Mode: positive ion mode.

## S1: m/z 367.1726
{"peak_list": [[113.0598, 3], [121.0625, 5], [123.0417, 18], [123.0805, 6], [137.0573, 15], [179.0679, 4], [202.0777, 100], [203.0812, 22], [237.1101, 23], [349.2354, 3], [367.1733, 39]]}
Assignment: Best ion formula, uncertain: C17H28NaO7+. This scan alone may not settle the call. Eluted at 554 s.

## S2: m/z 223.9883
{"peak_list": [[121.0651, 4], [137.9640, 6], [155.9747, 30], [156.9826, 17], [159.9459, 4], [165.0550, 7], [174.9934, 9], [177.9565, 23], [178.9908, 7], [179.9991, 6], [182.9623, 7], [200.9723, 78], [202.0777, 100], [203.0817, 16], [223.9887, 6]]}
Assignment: Reads as metal adduct ion. (p = 0.80). Eluted at 554 s.

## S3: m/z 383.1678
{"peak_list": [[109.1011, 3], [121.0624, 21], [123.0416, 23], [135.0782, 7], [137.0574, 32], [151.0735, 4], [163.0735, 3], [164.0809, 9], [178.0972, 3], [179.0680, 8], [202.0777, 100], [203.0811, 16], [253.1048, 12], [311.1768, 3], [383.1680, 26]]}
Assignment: Ranked ion formulas (unconfirmed): C17H28NaO8+ (score 0.23, explains 70%). Eluted at 555 s.

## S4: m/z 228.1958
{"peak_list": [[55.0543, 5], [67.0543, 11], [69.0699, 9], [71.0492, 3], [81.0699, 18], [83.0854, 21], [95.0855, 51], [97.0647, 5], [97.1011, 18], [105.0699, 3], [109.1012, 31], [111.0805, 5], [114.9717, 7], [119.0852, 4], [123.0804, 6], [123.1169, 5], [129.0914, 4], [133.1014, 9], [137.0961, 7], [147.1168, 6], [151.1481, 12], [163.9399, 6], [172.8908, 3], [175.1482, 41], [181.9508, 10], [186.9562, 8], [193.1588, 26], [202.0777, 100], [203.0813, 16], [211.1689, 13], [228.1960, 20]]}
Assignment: The ion is C13H26NO2+. (p = 1.00). Eluted at 555 s.
Peak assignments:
- m/z 55.0543 C4H7+
- m/z 67.0543 C5H7+
- m/z 69.0699 C5H9+
- m/z 81.0699 C6H9+
- m/z 83.0854 C6H11+
- m/z 95.0855 C7H11+
- m/z 97.0647 C6H9O+
- m/z 97.1011 C7H13+
- m/z 109.1012 C8H13+
- m/z 111.0805 C7H11O+
- m/z 119.0852 C9H11+
- m/z 123.0804 C8H11O+
- m/z 123.1169 C9H15+
- m/z 129.0914 C7H13O2+ loss of C6H13N
- m/z 133.1014 C10H13+ loss of C3H13NO2
- m/z 147.1168 C11H15+ loss of C2H11NO2
- m/z 151.1481 C11H19+ loss of C2H7NO2
- m/z 175.1482 C13H19+ loss of 2 H2O + NH3
- m/z 193.1588 C13H21O+ loss of H2O + NH3
- m/z 211.1689 C13H23O2+ loss of NH3
- m/z 228.1960 C13H26NO2+ (precursor)

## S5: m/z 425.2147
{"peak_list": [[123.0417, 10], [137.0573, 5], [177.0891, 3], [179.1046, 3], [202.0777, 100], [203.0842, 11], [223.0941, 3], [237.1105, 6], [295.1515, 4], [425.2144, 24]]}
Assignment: Ranked ion formulas (unconfirmed): C20H34NaO8+ (score 0.51, explains 63%). If right, neutral C20H34O8, [M+Na]+. If C20H34NaO8+: assigned ions: 237.1105 C11H18NaO4+, 137.0573 C6H10NaO2+, 123.0417 C5H8NaO2+. Eluted at 555 s.

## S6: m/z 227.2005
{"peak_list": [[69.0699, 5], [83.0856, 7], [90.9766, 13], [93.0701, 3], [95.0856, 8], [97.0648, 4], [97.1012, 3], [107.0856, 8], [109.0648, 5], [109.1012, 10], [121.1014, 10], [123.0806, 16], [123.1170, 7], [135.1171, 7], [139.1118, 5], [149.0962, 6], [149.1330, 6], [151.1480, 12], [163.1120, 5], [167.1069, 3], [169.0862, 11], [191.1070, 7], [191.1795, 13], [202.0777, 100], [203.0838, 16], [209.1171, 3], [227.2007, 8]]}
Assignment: Likely formula C14H26O2 ([M+H]+, ion C14H27O2+). Much of the strong signal is not assigned to this ion. Eluted at 555 s.

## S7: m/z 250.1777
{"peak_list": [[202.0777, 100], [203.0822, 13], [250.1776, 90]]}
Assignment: The ion is C13H25NNaO2+. This ion alone may not settle the call. Much of the strong signal is not assigned to this ion. Eluted at 555 s.

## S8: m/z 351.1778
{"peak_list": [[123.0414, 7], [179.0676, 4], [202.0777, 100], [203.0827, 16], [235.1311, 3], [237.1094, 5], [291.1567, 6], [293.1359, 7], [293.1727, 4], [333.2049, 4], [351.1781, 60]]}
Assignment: The ion is C17H28NaO6+. This ion alone may not settle the call. Eluted at 556 s.

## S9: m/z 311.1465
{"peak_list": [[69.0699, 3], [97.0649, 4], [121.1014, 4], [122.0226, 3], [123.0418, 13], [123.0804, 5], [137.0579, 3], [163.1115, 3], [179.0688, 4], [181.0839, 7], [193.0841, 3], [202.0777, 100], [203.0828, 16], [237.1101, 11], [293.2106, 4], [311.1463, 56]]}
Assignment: Best ion formula, uncertain: C14H24NaO6+. This spectrum alone may not be enough to confirm it. Eluted at 556 s.

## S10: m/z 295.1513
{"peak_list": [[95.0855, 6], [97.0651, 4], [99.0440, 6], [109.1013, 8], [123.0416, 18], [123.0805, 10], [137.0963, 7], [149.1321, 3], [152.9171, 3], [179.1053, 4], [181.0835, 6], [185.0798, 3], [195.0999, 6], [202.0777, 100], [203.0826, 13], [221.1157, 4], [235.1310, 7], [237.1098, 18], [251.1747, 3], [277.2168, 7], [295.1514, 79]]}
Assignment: Likely magnesium adduct ion: MgC16H24O2Na+. (p = 0.56). Eluted at 556 s.

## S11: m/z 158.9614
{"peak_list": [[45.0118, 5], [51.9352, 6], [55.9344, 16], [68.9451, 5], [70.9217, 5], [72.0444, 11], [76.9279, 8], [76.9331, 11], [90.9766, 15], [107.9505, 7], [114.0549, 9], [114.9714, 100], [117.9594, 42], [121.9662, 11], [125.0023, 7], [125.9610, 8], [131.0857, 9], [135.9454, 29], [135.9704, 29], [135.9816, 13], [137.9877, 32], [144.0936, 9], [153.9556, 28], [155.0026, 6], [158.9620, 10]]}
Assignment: Reads as inorganic or metal-containing ion. (p = 0.80). Eluted at 557 s.

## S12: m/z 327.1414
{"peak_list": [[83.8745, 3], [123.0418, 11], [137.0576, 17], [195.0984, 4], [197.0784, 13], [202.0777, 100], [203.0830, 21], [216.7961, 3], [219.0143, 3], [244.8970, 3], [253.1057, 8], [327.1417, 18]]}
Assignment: Best ion formula, uncertain: C14H24NaO7+. This spectrum alone may not be enough to confirm it. Much of the strong signal is not assigned to this ion. Eluted at 558 s.

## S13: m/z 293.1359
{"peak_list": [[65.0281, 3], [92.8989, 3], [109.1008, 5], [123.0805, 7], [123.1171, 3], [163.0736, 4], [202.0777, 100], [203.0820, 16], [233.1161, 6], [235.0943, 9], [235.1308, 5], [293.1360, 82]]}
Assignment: Small ions: 123.0805 C8H11O+, 109.1008 C8H13+. Ranked ion formulas (unconfirmed): C20H21S+ (score 0.50, explains 41%). Eluted at 558 s.

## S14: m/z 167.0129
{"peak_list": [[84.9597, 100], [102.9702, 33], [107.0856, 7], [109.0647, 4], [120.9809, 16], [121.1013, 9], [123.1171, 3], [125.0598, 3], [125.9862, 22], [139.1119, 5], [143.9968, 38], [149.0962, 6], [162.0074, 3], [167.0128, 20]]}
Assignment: Reads as inorganic or metal-containing ion. (p = 0.80). Eluted at 559 s.

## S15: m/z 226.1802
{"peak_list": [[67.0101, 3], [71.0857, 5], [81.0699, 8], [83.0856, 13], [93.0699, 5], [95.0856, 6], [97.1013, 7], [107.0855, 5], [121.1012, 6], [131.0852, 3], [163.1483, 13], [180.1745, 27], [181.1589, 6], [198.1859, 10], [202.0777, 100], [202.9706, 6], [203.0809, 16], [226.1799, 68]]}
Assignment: The ion is C13H24NO2+. Eluted at 559 s.

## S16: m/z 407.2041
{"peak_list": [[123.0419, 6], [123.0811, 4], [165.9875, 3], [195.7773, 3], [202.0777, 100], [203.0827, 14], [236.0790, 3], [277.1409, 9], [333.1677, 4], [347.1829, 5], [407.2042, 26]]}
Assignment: Ranked ion formulas (unconfirmed): C20H32NaO7+ (score 0.53, explains 83%). If right, neutral C20H32O7, [M+Na]+. If C20H32NaO7+: main product ions: 347.1829 C18H28NaO5+, 333.1677 C17H26NaO5+, 277.1409 C14H22NaO4+, 123.0419 C5H8NaO2+. Eluted at 559 s.

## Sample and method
MS platform: Orbitrap Exploris 480
Run details: method: Pos mode, MS2, Orbitrap Exploris 480, C18; run type: blank
Dataset: DOM Interlab Ring Trial LCMS - Lab 26
Keywords: LCMS, DOM, Algal, Interlab
